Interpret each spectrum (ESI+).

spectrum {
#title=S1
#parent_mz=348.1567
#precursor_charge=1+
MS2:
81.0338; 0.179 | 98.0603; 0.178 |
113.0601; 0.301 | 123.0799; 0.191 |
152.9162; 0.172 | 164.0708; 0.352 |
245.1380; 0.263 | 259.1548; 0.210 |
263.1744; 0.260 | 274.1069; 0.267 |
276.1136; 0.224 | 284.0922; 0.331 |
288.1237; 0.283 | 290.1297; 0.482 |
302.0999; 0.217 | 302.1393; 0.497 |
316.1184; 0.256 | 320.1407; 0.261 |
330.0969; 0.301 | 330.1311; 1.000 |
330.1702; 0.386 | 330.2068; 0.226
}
Small ions: 113.0601 C6H9O2+, 81.0338 C5H5O+. Formula: undetermined. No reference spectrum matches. Observed at 11.5 min.

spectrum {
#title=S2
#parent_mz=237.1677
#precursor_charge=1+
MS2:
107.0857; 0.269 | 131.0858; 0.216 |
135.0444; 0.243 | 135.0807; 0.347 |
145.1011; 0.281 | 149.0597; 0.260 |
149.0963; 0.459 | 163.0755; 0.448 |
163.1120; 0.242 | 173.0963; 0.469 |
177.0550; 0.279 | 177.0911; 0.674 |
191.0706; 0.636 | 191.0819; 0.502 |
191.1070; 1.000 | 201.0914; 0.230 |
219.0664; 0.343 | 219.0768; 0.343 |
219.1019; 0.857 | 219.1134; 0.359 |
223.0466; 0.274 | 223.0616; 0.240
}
Small ions: 107.0857 C8H11+. Formula: undetermined. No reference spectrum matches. Observed at 11.2 min.

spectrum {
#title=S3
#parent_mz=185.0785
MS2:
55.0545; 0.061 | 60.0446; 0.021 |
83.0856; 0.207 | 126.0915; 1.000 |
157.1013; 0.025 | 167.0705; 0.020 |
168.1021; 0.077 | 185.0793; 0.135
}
Ion formula probably C7H14NaO4+. Another ion of the same compound would help confirm this. Some main peaks are unassigned, so the spectrum may be mixed. Observed at 11.3 min.

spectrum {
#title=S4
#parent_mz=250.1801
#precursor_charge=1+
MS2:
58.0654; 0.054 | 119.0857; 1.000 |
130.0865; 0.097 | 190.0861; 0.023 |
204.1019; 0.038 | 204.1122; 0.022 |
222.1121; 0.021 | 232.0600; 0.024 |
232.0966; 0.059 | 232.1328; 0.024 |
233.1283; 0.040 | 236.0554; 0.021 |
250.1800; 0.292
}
The ion is C15H24NO2+. A better scan would help confirm this. Observed at 11.3 min.

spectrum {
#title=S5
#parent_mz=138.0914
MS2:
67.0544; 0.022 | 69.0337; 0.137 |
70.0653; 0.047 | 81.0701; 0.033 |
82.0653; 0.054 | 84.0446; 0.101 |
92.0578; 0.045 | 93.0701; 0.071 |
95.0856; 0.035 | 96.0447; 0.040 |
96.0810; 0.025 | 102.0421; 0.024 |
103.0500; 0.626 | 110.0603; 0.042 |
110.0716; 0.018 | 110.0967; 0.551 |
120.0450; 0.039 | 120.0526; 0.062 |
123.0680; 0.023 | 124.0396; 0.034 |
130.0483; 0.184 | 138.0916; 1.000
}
Neutral losses: CO to 110.0967, CH3NO to 93.0701. The ion is C8H12NO+. Observed at 11.4 min.

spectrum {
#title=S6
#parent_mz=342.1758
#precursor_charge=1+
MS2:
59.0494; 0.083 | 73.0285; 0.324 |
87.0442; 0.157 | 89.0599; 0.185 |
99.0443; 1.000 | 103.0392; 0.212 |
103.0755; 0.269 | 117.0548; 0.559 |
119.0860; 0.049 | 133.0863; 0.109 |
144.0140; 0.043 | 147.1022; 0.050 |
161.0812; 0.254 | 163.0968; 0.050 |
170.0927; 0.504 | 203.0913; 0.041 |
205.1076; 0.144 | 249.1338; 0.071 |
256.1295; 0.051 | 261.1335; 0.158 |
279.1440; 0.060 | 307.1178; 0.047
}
Assigned ions: 117.0548 C5H9O3+, 99.0443 C5H7O2+, 73.0285 C3H5O2+. Ion C13H28NO9+, likely [M+NH4]+ of C13H24O9; structure open. Observed at 11.4 min.

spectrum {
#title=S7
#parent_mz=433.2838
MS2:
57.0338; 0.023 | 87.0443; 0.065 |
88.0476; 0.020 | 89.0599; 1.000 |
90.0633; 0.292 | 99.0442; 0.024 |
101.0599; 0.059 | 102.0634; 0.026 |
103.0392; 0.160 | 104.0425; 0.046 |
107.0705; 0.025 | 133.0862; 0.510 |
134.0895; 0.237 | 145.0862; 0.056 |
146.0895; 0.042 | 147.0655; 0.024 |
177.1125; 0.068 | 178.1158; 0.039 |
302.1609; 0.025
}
[M+NH4]+ of C18H38O10, probably Nonaethylene glycol, OCCOCCOCCOCCOCCOCCOCCOCCOCCO. Likely class: Organooxygen compounds. What was isolated is the M+1 isotope of that ion. Observed at 11.4 min.

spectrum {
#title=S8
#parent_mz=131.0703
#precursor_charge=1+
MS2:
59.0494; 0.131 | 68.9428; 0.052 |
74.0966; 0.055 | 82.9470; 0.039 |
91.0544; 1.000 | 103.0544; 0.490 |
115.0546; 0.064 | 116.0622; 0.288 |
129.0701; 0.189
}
Ion formula probably C6H11O3+. A better scan would help confirm this. Observed at 11.3 min.

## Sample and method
Mass spectrometer: Q Exactive HF
Sample: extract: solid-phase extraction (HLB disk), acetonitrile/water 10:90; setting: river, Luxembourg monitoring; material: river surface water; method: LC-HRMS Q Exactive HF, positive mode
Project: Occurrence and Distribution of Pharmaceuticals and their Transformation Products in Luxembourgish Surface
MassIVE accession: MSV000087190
